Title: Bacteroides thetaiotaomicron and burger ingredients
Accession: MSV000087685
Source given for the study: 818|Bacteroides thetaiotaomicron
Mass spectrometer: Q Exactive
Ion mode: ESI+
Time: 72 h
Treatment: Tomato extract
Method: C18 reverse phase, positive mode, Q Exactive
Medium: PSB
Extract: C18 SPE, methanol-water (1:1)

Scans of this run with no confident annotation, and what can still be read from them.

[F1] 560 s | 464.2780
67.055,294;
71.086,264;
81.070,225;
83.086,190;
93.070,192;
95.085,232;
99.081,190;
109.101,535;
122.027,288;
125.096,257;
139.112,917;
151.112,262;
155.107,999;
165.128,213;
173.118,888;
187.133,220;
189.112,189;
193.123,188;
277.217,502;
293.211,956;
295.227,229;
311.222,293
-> Ranked ion formulas (unconfirmed): C22H43NO7P+, score 0.60; C29H38NO4+, score 0.15. The first would be C22H42NO7P as [M+H]+. Assuming C22H43NO7P+: fragments: 311.222 C18H31O4+, 295.227 C18H31O3+, 293.211 C18H29O3+, 277.217 C18H29O2+, 193.123 C12H17O2+, 189.112 C9H17O4+, 187.133 C10H19O3+, 173.118 C9H17O3+, 165.128 C11H17O+, 155.107 C9H15O2+, 151.112 C10H15O+, 139.112 C9H15O+, 125.096 C8H13O+, 109.101 C8H13+, 99.081 C6H11O+, 95.085 C7H11+, 93.070 C7H9+, 83.086 C6H11+, 81.070 C6H9+, 71.086 C5H11+, 67.055 C5H7+.

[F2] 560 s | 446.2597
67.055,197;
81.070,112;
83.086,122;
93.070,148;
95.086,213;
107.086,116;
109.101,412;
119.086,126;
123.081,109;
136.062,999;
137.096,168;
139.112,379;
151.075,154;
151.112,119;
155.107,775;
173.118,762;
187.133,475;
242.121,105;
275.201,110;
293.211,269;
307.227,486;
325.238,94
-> Low-mass fragments fit 173.118 C9H17O3+, 155.107 C9H15O2+, 151.112 C10H15O+, 139.112 C9H15O+, 137.096 C9H13O+, 136.062 C5H6N5+, 123.081 C8H11O+, 119.086 C9H11+, 109.101 C8H13+, 107.086 C8H11+, 95.086 C7H11+, 93.070 C7H9+, 83.086 C6H11+, 81.070 C6H9+, 67.055 C5H7+. Often a marker: 136.062 (protonated adenine); isomers are possible.

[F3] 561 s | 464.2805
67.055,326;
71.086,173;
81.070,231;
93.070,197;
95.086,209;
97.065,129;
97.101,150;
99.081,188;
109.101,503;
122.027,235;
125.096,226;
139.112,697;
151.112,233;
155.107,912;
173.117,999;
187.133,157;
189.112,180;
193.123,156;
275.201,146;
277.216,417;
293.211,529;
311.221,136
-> Ranked ion formulas (unconfirmed): C29H38NO4+, score 0.82. The first would be C29H37NO4 as [M+H]+. Assuming C29H38NO4+: fragments: 311.221 C18H31O4+, 293.211 C18H29O3+, 277.216 C18H29O2+, 275.201 C18H27O2+, 193.123 C12H17O2+, 189.112 C9H17O4+, 187.133 C10H19O3+, 173.117 C9H17O3+, 155.107 C9H15O2+, 151.112 C10H15O+, 139.112 C9H15O+, 125.096 C8H13O+, 109.101 C8H13+, 99.081 C6H11O+, 97.101 C7H13+, 97.065 C6H9O+, 95.086 C7H11+, 93.070 C7H9+, 81.070 C6H9+, 71.086 C5H11+, 67.055 C5H7+.

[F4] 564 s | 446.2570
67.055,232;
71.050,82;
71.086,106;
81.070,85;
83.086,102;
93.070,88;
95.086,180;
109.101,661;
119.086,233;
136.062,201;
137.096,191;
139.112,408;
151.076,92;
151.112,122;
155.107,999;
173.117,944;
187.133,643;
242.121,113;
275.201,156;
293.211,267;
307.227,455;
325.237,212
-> Best ion formula, uncertain: C22H40NO6S+.
Peaks: 67.055 C5H7+; 71.050 C4H7O+; 71.086 C5H11+; 81.070 C6H9+; 83.086 C6H11+; 93.070 C7H9+; 95.086 C7H11+; 109.101 C8H13+; 119.086 C9H11+; 137.096 C9H13O+; 139.112 C9H15O+; 151.076 C9H11O2+; 151.112 C10H15O+; 155.107 C9H15O2+; 173.117 C9H17O3+; 187.133 C10H19O3+; 242.121 C12H20NO2S+; 275.201 C18H27O2+; 293.211 C18H29O3+; 307.227 C19H31O3+; 325.237 C19H33O4+

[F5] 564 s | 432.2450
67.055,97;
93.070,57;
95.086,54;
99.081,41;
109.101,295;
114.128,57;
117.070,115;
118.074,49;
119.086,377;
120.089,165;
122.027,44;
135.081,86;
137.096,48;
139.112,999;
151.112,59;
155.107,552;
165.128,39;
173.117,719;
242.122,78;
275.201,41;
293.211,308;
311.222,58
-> Low-mass fragments fit 173.117 C9H17O3+, 155.107 C9H15O2+, 151.112 C10H15O+, 139.112 C9H15O+, 135.081 C9H11O+, 119.086 C9H11+, 117.070 C9H9+, 114.128 C7H16N+, 109.101 C8H13+, 95.086 C7H11+, 93.070 C7H9+, 67.055 C5H7+.

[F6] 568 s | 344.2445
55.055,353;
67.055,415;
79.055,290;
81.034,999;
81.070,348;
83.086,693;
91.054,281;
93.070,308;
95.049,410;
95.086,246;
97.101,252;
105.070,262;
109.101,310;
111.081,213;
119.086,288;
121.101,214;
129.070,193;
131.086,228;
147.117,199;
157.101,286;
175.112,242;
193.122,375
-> Ranked ion formulas (unconfirmed): C18H34NO5+, score 0.79. The first would be C18H33NO5 as [M+H]+. Assuming C18H34NO5+: fragments: 175.112 C12H15O+, 157.101 C12H13+, 147.117 C11H15+, 131.086 C10H11+, 129.070 C10H9+, 121.101 C9H13+, 119.086 C9H11+, 111.081 C7H11O+, 109.101 C8H13+, 105.070 C8H9+, 97.101 C7H13+, 95.086 C7H11+, 95.049 C6H7O+, 93.070 C7H9+, 91.054 C7H7+, 83.086 C6H11+, 81.070 C6H9+, 81.034 C5H5O+, 79.055 C6H7+, 67.055 C5H7+, 55.055 C4H7+.

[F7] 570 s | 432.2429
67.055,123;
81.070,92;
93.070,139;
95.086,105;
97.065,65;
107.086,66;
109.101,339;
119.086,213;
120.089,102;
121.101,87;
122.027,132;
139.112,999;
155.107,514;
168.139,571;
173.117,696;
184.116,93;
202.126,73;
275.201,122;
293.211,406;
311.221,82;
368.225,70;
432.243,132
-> Low-mass fragments fit 173.117 C9H17O3+, 168.139 C10H18NO+, 155.107 C9H15O2+, 139.112 C9H15O+, 121.101 C9H13+, 119.086 C9H11+, 109.101 C8H13+, 107.086 C8H11+, 97.065 C6H9O+, 95.086 C7H11+, 93.070 C7H9+, 81.070 C6H9+, 67.055 C5H7+. Ranked ion formulas (unconfirmed): C21H38NO6S+, score 0.30.

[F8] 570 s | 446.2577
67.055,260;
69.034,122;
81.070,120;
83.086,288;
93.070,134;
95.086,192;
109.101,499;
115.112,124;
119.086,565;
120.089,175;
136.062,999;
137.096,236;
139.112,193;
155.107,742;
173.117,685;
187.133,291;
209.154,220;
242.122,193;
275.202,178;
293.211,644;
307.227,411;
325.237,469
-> Best ion formula, uncertain: C22H40NO6S+. A better scan would help confirm this.
Peaks: 67.055 C5H7+; 69.034 C4H5O+; 81.070 C6H9+; 83.086 C6H11+; 93.070 C7H9+; 95.086 C7H11+; 109.101 C8H13+; 115.112 C7H15O+; 119.086 C9H11+; 137.096 C9H13O+; 139.112 C9H15O+; 155.107 C9H15O2+; 173.117 C9H17O3+; 187.133 C10H19O3+; 209.154 C13H21O2+; 242.122 C12H20NO2S+; 275.202 C18H27O2+; 293.211 C18H29O3+; 307.227 C19H31O3+; 325.237 C19H33O4+

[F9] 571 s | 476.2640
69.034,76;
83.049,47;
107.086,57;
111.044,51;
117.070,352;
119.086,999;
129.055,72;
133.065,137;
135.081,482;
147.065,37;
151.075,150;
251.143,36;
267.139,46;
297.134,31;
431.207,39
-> Best ion formula, uncertain: C26H38NO7+.
Peaks: 69.034 C4H5O+; 83.049 C5H7O+; 107.086 C8H11+; 111.044 C6H7O2+; 117.070 C9H9+; 119.086 C9H11+; 129.055 C6H9O3+; 133.065 C9H9O+; 135.081 C9H11O+; 151.075 C9H11O2+

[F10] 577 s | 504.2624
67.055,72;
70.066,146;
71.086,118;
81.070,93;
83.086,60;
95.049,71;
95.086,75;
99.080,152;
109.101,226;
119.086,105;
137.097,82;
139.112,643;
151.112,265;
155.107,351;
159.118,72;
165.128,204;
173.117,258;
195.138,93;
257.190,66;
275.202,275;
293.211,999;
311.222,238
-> Low-mass fragments fit 173.117 C9H17O3+, 165.128 C11H17O+, 155.107 C9H15O2+, 151.112 C10H15O+, 139.112 C9H15O+, 137.097 C9H13O+, 119.086 C9H11+, 109.101 C8H13+, 99.080 C6H11O+, 95.086 C7H11+, 95.049 C6H7O+, 83.086 C6H11+, 81.070 C6H9+, 71.086 C5H11+, 70.066 C4H8N+, 67.055 C5H7+. Ranked ion formulas (unconfirmed): C24H42NO8S+, score 0.49.

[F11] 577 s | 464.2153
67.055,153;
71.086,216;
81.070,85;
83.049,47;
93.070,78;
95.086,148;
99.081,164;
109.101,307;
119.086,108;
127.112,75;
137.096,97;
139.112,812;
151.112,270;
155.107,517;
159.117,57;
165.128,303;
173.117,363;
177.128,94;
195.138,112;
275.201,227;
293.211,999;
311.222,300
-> Low-mass fragments fit 173.117 C9H17O3+, 165.128 C11H17O+, 159.117 C12H15+, 155.107 C9H15O2+, 151.112 C10H15O+, 139.112 C9H15O+, 137.096 C9H13O+, 127.112 C8H15O+, 119.086 C9H11+, 109.101 C8H13+, 99.081 C6H11O+, 95.086 C7H11+, 93.070 C7H9+, 81.070 C6H9+, 71.086 C5H11+, 67.055 C5H7+.

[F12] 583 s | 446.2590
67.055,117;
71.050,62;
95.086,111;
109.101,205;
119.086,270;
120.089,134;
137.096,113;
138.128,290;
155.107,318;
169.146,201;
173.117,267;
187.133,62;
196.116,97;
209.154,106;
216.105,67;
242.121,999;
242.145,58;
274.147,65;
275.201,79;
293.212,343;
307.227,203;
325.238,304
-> Low-mass fragments fit 173.117 C9H17O3+, 155.107 C9H15O2+, 138.128 C9H16N+, 137.096 C9H13O+, 119.086 C9H11+, 109.101 C8H13+, 95.086 C7H11+, 71.050 C4H7O+, 67.055 C5H7+. Ranked ion formulas (unconfirmed): C22H40NO6S+, score 0.12.

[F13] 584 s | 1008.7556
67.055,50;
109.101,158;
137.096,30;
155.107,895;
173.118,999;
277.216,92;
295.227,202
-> Low-mass fragments fit 173.118 C9H17O3+, 155.107 C9H15O2+, 109.101 C8H13+.

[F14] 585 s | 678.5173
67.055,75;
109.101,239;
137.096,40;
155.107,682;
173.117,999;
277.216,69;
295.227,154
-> Best ion formula, uncertain: C36H72NO10+.
Peaks: 67.055 C5H7+; 109.101 C8H13+; 137.096 C9H13O+; 155.107 C9H15O2+; 173.117 C9H17O3+; 277.216 C18H29O2+; 295.227 C18H31O3+

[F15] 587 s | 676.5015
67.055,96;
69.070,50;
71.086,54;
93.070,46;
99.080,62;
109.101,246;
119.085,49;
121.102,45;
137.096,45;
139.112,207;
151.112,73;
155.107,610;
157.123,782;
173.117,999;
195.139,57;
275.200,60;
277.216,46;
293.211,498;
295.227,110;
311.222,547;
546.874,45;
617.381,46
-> Best ion formula, uncertain: C36H70NO10+.
Peaks: 67.055 C5H7+; 69.070 C5H9+; 71.086 C5H11+; 93.070 C7H9+; 99.080 C6H11O+; 109.101 C8H13+; 119.085 C9H11+; 121.102 C9H13+; 137.096 C9H13O+; 139.112 C9H15O+; 151.112 C10H15O+; 155.107 C9H15O2+; 157.123 C9H17O2+; 173.117 C9H17O3+; 195.139 C12H19O2+; 275.200 C18H27O2+; 277.216 C18H29O2+; 293.211 C18H29O3+; 295.227 C18H31O3+; 311.222 C18H31O4+

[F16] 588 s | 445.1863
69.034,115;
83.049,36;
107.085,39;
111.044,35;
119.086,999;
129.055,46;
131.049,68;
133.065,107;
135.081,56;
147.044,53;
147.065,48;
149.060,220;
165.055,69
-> C24H29O8+; most likely C24H28O8 as [M+H]+. No structure assigned.
Peaks: 69.034 C4H5O+; 119.086 C9H11+; 129.055 C6H9O3+; 131.049 C9H7O+; 133.065 C9H9O+; 135.081 C9H11O+; 147.044 C9H7O2+; 147.065 C6H11O4+; 149.060 C9H9O2+; 165.055 C9H9O3+

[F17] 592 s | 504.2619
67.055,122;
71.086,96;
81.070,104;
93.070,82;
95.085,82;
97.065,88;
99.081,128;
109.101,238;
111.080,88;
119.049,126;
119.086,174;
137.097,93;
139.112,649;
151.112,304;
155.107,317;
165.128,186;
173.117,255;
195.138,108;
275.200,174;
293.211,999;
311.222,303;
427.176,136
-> Low-mass fragments fit 173.117 C9H17O3+, 165.128 C11H17O+, 155.107 C9H15O2+, 151.112 C10H15O+, 139.112 C9H15O+, 119.086 C9H11+, 111.080 C7H11O+, 109.101 C8H13+, 99.081 C6H11O+, 97.065 C6H9O+, 95.085 C7H11+, 93.070 C7H9+, 81.070 C6H9+, 71.086 C5H11+, 67.055 C5H7+. Ranked ion formulas (unconfirmed): C24H42NO8S+, score 0.19.

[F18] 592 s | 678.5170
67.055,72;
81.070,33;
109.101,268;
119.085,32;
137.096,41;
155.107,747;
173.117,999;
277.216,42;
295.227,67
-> Best ion formula, uncertain: C36H72NO10+.
Peaks: 67.055 C5H7+; 109.101 C8H13+; 137.096 C9H13O+; 155.107 C9H15O2+; 173.117 C9H17O3+; 277.216 C18H29O2+; 295.227 C18H31O3+

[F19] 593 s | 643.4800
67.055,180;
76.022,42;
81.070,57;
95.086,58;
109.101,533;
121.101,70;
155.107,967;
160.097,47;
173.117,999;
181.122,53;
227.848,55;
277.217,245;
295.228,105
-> Low-mass fragments fit 173.117 C9H17O3+, 155.107 C9H15O2+, 121.101 C9H13+, 109.101 C8H13+, 95.086 C7H11+, 81.070 C6H9+, 67.055 C5H7+. Ranked ion formulas (unconfirmed): C36H67O9+, score 0.28; C37H63N4O5+, score 0.20.

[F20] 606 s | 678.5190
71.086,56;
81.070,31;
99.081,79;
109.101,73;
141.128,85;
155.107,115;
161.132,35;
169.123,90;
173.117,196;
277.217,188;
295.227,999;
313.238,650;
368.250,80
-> Low-mass fragments fit 173.117 C9H17O3+, 169.123 C10H17O2+, 155.107 C9H15O2+, 141.128 C9H17O+, 109.101 C8H13+, 99.081 C6H11O+, 71.086 C5H11+.

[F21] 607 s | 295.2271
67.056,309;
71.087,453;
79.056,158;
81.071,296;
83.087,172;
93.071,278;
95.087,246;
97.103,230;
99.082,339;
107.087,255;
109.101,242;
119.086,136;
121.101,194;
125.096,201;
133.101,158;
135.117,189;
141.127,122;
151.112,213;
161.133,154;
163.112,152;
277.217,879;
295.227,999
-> The ion is C18H31O3+. A better scan would help confirm this.
Peaks: 109.101 C8H13+; 119.086 C9H11+; 121.101 C9H13+; 125.096 C8H13O+; 133.101 C10H13+; 135.117 C10H15+; 141.127 C9H17O+; 151.112 C10H15O+; 161.133 C12H17+; 163.112 C11H15O+; 277.217 C18H29O2+; 295.227 C18H31O3+ precursor

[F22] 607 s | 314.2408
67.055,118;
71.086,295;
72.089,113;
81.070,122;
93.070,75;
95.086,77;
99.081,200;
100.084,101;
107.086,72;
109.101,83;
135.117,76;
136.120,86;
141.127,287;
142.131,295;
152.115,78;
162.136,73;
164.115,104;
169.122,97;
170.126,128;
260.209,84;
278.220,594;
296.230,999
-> The ion is C18H33O4+. What was isolated is the M+1 isotope of that ion.
